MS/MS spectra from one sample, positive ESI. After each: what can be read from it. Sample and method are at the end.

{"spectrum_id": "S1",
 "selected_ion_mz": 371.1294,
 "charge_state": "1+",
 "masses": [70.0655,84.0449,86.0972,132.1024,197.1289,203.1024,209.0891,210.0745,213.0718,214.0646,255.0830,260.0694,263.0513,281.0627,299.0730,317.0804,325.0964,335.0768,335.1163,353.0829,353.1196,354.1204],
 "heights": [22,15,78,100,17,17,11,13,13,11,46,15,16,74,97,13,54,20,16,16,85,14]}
Neutral losses: H2O to 353.1196. Fragments with one fitting formula: 132.1024 C6H14NO2+, 86.0972 C5H12N+, 84.0449 C4H6NO+, 70.0655 C4H8N+. Observed at 3.9 min.

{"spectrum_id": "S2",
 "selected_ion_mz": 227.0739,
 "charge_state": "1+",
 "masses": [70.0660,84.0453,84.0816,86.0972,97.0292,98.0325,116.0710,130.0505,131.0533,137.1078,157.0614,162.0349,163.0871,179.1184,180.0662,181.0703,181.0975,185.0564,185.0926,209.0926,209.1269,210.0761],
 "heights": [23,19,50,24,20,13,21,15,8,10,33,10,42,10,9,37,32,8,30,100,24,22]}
Neutral losses: CH2O2 to 181.0703, C5H7NO3 to 98.0325. Fragments with one fitting formula: 157.0614 C6H9N2O3+, 130.0505 C5H8NO3+, 97.0292 C5H5O2+. Observed at 4.0 min.

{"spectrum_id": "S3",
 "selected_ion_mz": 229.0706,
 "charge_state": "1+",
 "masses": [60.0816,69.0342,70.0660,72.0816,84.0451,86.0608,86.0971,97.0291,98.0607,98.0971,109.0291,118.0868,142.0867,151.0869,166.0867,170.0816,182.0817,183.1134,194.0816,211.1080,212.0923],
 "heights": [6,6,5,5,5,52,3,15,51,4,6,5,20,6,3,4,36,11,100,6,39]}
Composition C10H13O6+; not identified further. This ion alone may not settle the call. Observed at 4.0 min.

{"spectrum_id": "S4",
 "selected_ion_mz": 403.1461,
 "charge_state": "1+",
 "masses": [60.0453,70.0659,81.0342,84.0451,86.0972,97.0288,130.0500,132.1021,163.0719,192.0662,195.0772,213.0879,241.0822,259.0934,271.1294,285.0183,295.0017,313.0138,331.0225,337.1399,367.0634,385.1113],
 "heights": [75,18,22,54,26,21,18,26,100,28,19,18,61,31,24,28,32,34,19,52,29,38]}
Ion formula probably C15H23N4O9+. Observed at 4.0 min.
Peaks: m/z 271.1294 C12H19N2O5+; m/z 259.0934 C10H15N2O6+; m/z 241.0822 C10H13N2O5+; m/z 213.0879 C9H13N2O4+; m/z 195.0772 C9H11N2O3+; m/z 192.0662 C10H10NO3+; m/z 163.0719 C5H11N2O4+; m/z 132.1021 C6H14NO2+; m/z 130.0500 C5H8NO3+; m/z 97.0288 C5H5O2+; m/z 86.0972 C5H12N+; m/z 84.0451 C4H6NO+; m/z 81.0342 C5H5O+; m/z 70.0659 C4H8N+; m/z 60.0453 C2H6NO+

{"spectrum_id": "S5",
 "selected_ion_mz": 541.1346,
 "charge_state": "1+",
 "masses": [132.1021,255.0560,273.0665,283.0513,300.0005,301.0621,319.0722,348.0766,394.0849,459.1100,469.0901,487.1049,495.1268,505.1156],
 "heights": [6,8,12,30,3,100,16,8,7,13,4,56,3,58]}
Neutral losses: 2 H2O to 505.1156, 3 H2O to 487.1049. Fragments with one fitting formula: 132.1021 C6H14NO2+. Observed at 3.9 min.

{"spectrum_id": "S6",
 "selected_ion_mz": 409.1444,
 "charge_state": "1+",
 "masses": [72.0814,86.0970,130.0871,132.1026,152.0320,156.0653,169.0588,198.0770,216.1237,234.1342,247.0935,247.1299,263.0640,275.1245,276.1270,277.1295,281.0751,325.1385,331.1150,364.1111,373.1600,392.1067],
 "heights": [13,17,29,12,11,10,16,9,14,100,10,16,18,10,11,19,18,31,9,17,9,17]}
Neutral losses: C6H10O5 to 247.0935. Fragments with one fitting formula: 132.1026 C6H14NO2+, 130.0871 C6H12NO2+, 86.0970 C5H12N+, 72.0814 C4H10N+. Ranked ion formulas (unconfirmed): C15H25N2O11+ 0.22. Observed at 4.0 min.

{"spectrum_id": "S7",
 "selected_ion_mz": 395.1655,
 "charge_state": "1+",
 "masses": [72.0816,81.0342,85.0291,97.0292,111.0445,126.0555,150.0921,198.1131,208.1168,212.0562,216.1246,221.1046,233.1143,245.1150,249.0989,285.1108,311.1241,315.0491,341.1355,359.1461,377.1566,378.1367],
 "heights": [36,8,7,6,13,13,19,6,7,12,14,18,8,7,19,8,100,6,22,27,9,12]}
C15H27N2O10+; most likely C15H26N2O10 as [M+H]+. No structure assigned. Observed at 3.8 min.
Peaks: m/z 377.1566 C15H25N2O9+; m/z 359.1461 C15H23N2O8+; m/z 341.1355 C15H21N2O7+; m/z 311.1241 C14H19N2O6+; m/z 249.0989 C10H17O7+; m/z 245.1150 C10H17N2O5+; m/z 233.1143 C9H17N2O5+; m/z 216.1246 C10H18NO4+; m/z 212.0562 C9H10NO5+; m/z 198.1131 C10H16NO3+; m/z 150.0921 C9H12NO+; m/z 126.0555 C6H8NO2+; m/z 111.0445 C6H7O2+; m/z 97.0292 C5H5O2+; m/z 85.0291 C4H5O2+; m/z 81.0342 C5H5O+; m/z 72.0816 C4H10N+

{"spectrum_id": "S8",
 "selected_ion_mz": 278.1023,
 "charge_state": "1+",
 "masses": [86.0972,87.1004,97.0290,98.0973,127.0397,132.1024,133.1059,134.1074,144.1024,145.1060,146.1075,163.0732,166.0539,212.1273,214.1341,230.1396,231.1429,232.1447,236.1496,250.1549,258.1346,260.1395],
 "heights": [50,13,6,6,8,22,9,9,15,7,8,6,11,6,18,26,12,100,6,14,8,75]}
Fragments with one fitting formula: 144.1024 C7H14NO2+, 132.1024 C6H14NO2+, 127.0397 C6H7O3+, 98.0973 C6H12N+, 97.0290 C5H5O2+, 86.0972 C5H12N+. Observed at 4.0 min.

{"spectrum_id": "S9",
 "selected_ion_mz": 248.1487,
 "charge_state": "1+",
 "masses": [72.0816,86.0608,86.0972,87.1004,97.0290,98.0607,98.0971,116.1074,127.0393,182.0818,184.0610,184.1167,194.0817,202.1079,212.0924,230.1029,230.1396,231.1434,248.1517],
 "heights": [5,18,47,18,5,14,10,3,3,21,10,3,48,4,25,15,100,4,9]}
Ion formula probably C11H22NO5+. Observed at 3.9 min.
Peaks: m/z 248.1517 C11H22NO5+ precursor; m/z 230.1396 C11H20NO4+; m/z 202.1079 C9H16NO4+; m/z 182.0818 C9H12NO3+; m/z 98.0971 C6H12N+; m/z 98.0607 C5H8NO+; m/z 97.0290 C5H5O2+; m/z 86.0972 C5H12N+; m/z 86.0608 C4H8NO+; m/z 72.0816 C4H10N+

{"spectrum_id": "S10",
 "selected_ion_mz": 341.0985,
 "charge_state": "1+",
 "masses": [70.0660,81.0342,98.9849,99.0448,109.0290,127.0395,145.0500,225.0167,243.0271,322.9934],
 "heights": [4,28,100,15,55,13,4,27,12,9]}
Fragments with one fitting formula: 127.0395 C6H7O3+, 109.0290 C6H5O2+, 99.0448 C5H7O2+, 81.0342 C5H5O+. Observed at 3.9 min.

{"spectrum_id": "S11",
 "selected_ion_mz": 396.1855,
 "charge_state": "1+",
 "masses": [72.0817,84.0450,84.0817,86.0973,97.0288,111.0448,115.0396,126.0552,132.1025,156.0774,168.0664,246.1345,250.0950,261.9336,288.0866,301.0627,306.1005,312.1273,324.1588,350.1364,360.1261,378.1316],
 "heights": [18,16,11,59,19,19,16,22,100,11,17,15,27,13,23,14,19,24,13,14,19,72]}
Fragments with one fitting formula: 168.0664 C8H10NO3+, 156.0774 C6H10N3O2+, 132.1025 C6H14NO2+, 126.0552 C6H8NO2+, 115.0396 C5H7O3+, 111.0448 C6H7O2+, 97.0288 C5H5O2+, 86.0973 C5H12N+, 84.0817 C5H10N+, 84.0450 C4H6NO+. Observed at 3.9 min.

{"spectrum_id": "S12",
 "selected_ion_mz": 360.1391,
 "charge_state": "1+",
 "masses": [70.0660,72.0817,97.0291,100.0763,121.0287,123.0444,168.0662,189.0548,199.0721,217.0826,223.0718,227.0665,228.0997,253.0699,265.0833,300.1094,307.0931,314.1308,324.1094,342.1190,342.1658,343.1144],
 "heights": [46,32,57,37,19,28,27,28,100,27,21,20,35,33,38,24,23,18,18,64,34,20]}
Neutral losses: NH3 to 343.1144. Fragments with one fitting formula: 168.0662 C8H10NO3+, 123.0444 C7H7O2+, 100.0763 C5H10NO+, 97.0291 C5H5O2+, 70.0660 C4H8N+. Observed at 3.9 min.

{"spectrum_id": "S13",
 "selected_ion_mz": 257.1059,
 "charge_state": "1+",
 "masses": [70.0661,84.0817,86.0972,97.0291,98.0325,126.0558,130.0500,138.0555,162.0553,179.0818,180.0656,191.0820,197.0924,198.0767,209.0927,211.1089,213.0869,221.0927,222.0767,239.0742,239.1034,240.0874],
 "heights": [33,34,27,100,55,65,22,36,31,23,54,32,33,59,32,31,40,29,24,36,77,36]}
Fragments with one fitting formula: 138.0555 C7H8NO2+, 126.0558 C6H8NO2+, 97.0291 C5H5O2+, 86.0972 C5H12N+, 84.0817 C5H10N+. Observed at 3.9 min.

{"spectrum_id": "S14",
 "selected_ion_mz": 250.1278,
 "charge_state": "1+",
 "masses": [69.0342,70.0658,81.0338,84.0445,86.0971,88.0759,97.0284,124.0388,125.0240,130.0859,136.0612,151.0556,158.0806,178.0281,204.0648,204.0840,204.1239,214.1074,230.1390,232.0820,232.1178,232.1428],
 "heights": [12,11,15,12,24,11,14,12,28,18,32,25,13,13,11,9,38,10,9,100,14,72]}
Ion formula probably C10H20NO6+. This ion alone may not settle the call. Observed at 4.1 min.

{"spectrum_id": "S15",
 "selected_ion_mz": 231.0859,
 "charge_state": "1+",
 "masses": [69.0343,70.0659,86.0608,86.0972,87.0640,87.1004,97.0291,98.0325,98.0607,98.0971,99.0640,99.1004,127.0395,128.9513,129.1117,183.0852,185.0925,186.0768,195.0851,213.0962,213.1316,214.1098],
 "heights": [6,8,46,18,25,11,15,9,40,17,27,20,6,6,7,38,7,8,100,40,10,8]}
Fragments with one fitting formula: 127.0395 C6H7O3+, 98.0607 C5H8NO+, 97.0291 C5H5O2+, 86.0608 C4H8NO+, 70.0659 C4H8N+, 69.0343 C4H5O+. Observed at 4.0 min.

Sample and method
Source given for the study: cereal vinegar sediment (food)
Instrument: Q Exactive HF-X
This injection: material: cereal vinegar sediment; method: positive mode, HSS T3, Q Exactive HF-X; extract: 80% methanol
Title: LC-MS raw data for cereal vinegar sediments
Keywords: cereal vinegar sediment, LC-MS
